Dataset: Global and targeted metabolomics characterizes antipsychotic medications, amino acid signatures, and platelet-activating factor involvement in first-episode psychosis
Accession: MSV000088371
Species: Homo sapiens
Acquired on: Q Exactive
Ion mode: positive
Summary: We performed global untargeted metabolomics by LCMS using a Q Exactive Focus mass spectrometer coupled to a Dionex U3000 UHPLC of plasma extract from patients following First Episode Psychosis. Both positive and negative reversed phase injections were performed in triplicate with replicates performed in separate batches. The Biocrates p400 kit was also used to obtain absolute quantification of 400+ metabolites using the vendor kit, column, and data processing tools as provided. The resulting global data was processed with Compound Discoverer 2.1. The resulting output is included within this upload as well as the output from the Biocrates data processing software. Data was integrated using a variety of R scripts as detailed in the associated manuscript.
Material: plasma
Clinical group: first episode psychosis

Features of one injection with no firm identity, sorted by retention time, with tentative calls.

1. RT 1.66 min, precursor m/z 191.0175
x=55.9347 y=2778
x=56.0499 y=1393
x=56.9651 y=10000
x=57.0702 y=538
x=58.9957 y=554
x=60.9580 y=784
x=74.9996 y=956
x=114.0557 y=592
Composition C5H4N4NaO3+; not identified further. Another ion of the same compound would help confirm this. Some main peaks are unassigned, so the spectrum may be mixed.

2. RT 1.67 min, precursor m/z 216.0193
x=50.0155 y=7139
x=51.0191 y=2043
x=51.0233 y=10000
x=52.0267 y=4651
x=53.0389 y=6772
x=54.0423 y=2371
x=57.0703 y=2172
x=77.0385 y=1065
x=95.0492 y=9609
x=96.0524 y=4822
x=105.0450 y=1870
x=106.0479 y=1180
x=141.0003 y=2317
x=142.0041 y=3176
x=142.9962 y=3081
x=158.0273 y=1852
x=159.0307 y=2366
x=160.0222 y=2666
Low-mass fragments fit 77.0385 C6H5+, 53.0389 C4H5+, 51.0233 C4H3+.

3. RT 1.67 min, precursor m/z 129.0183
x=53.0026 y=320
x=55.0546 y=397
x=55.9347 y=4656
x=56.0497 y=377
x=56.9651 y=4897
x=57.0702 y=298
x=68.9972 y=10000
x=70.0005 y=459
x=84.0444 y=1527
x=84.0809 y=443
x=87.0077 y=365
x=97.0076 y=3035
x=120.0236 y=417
Losses from the precursor: C2H4O2 to 68.9972. Ion formula probably C5H5O4+. A better scan would help confirm this. Some main peaks are unassigned, so the spectrum may be mixed.
